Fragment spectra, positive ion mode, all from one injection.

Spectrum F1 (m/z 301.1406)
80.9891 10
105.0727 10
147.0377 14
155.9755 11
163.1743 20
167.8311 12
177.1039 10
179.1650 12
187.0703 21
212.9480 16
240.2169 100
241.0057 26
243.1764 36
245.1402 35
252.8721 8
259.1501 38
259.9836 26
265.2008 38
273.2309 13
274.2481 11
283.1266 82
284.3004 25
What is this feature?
Best ion formula, uncertain: C16H22NaO4+. A better scan would help confirm this. Much of the strong signal is not assigned to this ion. Elutes at 13.6 min.

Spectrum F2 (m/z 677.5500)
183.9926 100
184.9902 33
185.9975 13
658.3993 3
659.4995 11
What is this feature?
Reads as inorganic or metal-containing ion. A better scan would help confirm this. Elutes at 15.9 min.

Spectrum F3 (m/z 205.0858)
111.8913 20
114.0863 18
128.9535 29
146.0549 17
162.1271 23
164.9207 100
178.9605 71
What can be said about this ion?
Reads as inorganic or metal-containing ion. A better scan would help confirm this. Elutes at 14.5 min.

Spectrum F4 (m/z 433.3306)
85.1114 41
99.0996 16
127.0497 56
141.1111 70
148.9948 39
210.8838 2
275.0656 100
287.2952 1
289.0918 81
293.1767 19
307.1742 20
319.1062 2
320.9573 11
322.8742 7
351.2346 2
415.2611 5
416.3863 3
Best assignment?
Best ion formula, uncertain: C27H45O4+. A better scan would help confirm this. Much of the strong signal is not assigned to this ion. Elutes at 15.0 min.

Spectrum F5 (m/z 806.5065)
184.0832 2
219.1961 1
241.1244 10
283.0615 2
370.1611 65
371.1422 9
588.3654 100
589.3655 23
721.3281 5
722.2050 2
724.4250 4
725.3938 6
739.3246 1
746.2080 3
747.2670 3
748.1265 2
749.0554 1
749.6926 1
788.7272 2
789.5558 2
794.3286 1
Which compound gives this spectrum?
C48H69N3NaO6+; most likely C48H69N3O6 as [M+Na]+. No structure assigned. A better scan would help confirm this. Elutes at 14.3 min.
Ranked candidates for C48H69N3O6 [M+Na]+: Irganox 3114, CC(C)(C)c1cc(Cn2c(=O)n(Cc3cc(C(C)(C)C)c(O)c(C(C)(C)C)c3)c(=O)n(Cc3cc(C(C)(C)C)c(O)c(C(C)(C)C)c3)c2=O)cc(C(C)(C)C)c1O (0.30); something else (0.70)

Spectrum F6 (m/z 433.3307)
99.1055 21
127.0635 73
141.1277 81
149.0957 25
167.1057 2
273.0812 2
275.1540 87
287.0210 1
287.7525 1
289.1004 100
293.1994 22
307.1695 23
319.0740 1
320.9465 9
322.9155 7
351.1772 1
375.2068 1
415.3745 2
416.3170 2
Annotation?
Best ion formula, uncertain: C27H45O4+. A better scan would help confirm this. Much of the strong signal is not assigned to this ion. Elutes at 14.6 min.

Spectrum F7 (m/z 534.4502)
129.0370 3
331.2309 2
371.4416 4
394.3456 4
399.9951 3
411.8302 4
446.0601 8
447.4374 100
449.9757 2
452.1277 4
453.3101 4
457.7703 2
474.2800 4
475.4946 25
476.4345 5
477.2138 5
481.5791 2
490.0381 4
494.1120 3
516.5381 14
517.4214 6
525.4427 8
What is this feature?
Best ion formula, uncertain: C33H60NO4+. A better scan would help confirm this. Elutes at 15.2 min.

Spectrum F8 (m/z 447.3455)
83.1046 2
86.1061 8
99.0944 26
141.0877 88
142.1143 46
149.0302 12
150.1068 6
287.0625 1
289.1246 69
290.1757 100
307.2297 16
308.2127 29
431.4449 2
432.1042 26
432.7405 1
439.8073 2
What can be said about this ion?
Best ion formula, uncertain: C28H47O4+. A better scan would help confirm this. Much of the strong signal is not assigned to this ion. Elutes at 16.2 min.

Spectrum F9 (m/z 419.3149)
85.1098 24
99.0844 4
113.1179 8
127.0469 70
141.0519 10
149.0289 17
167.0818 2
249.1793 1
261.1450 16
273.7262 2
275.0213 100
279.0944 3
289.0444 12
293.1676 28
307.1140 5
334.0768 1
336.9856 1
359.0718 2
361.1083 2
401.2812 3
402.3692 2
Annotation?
The ion is C26H43O4+. A better scan would help confirm this. Much of the strong signal is not assigned to this ion. Elutes at 13.5 min.

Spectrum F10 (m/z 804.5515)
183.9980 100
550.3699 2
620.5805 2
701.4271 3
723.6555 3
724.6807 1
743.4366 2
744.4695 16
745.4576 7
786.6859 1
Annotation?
Best ion formula, uncertain: C46H79NO8P+. A better scan would help confirm this. Much of the strong signal is not assigned to this ion. Elutes at 16.2 min.

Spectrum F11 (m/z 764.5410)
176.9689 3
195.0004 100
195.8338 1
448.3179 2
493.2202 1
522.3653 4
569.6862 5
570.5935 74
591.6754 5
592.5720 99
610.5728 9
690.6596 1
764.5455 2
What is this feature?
Best ion formula, uncertain: C40H79NO10P+. Elutes at 16.0 min.

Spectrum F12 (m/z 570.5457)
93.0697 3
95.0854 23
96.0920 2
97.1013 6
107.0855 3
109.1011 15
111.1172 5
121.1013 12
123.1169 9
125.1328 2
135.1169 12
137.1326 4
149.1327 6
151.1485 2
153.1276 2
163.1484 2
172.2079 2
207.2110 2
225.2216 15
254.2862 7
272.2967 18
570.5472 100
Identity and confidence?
Small ions: 163.1484 C12H19+, 153.1276 C10H17O+, 151.1485 C11H19+, 149.1327 C11H17+, 137.1326 C10H17+, 135.1169 C10H15+, 125.1328 C9H17+, 123.1169 C9H15+, 121.1013 C9H13+, 111.1172 C8H15+, 109.1011 C8H13+, 107.0855 C8H11+, 97.1013 C7H13+, 95.0854 C7H11+, 93.0697 C7H9+. Elutes at 16.0 min.

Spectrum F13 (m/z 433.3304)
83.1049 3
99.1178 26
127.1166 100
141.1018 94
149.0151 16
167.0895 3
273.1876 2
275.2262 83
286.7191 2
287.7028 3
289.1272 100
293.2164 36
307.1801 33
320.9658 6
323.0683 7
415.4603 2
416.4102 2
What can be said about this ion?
Best ion formula, uncertain: C27H45O4+. A better scan would help confirm this. Much of the strong signal is not assigned to this ion. Elutes at 14.2 min.

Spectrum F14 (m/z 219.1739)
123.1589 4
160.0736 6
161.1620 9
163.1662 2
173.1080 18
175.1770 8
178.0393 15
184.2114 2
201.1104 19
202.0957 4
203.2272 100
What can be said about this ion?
The ion is C15H23O+. A better scan would help confirm this. Much of the strong signal is not assigned to this ion. Elutes at 14.2 min.

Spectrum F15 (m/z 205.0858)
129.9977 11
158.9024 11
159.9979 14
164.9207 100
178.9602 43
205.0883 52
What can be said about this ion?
Reads as inorganic or metal-containing ion. A better scan would help confirm this. Elutes at 14.0 min.

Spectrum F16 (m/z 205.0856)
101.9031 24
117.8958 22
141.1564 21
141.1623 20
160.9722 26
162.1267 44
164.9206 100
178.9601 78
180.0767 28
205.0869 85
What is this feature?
Best ion formula, uncertain: C12H13O3+. A better scan would help confirm this. Elutes at 15.3 min.

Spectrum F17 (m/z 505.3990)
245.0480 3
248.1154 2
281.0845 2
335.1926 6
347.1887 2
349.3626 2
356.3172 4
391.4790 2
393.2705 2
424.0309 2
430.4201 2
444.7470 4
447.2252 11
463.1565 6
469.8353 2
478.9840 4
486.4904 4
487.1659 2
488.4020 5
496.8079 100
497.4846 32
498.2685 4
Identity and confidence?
Best ion formula, uncertain: C30H53N2O4+. A better scan would help confirm this. Much of the strong signal is not assigned to this ion. Elutes at 15.4 min.

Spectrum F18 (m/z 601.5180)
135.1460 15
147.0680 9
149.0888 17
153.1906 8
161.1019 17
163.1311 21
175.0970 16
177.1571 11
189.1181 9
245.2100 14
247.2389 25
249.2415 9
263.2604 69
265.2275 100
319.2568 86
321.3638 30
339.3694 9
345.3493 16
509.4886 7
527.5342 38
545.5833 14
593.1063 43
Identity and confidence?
Best ion formula, uncertain: C39H69O4+. A better scan would help confirm this. Much of the strong signal is not assigned to this ion. Elutes at 15.4 min.

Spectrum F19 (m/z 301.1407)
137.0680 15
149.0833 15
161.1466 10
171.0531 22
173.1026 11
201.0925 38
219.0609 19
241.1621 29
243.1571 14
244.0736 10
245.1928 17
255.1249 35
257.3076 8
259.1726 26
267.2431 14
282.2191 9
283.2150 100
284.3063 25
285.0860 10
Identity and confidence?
The ion is C16H22NaO4+. This ion alone may not settle the call. Elutes at 14.1 min.

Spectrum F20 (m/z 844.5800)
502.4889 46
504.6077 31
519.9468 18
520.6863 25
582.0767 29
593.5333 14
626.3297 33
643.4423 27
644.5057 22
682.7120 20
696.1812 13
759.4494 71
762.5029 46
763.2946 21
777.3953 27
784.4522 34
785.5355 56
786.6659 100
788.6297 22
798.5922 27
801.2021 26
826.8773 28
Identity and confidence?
Best ion formula, uncertain: C49H83NO8P+. A better scan would help confirm this. Much of the strong signal is not assigned to this ion. Elutes at 14.1 min.

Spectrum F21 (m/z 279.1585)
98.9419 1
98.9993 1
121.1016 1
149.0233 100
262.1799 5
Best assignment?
C16H23O4+; most likely C16H22O4 as [M+H]+. No structure assigned. Elutes at 15.8 min.
Assigned peaks: 149.0233 = C8H5O3+
Ranked candidates for C16H22O4 [M+H]+: Dibutyl phthalate, CCCCOC(=O)c1ccccc1C(=O)OCCCC (0.30); Octyl hydrogen phthalate, CCCCCCCCOC(=O)c1ccccc1C(=O)O (0.08); Diisobutyl phthalate, CC(C)COC(=O)c1ccccc1C(=O)OCC(C)C (0.06); something else (0.56)

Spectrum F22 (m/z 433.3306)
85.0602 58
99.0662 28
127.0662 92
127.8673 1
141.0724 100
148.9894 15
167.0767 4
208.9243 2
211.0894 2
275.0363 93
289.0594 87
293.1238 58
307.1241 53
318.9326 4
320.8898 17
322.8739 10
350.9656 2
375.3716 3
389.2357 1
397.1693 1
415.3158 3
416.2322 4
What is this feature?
Best ion formula, uncertain: C27H45O4+. A better scan would help confirm this. Much of the strong signal is not assigned to this ion. Elutes at 13.8 min.

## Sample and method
Mass spectrometer: LTQ Velos ETD
Run type: pooled QC
Method: LC-MS/MS lipidomics positive mode
Dataset: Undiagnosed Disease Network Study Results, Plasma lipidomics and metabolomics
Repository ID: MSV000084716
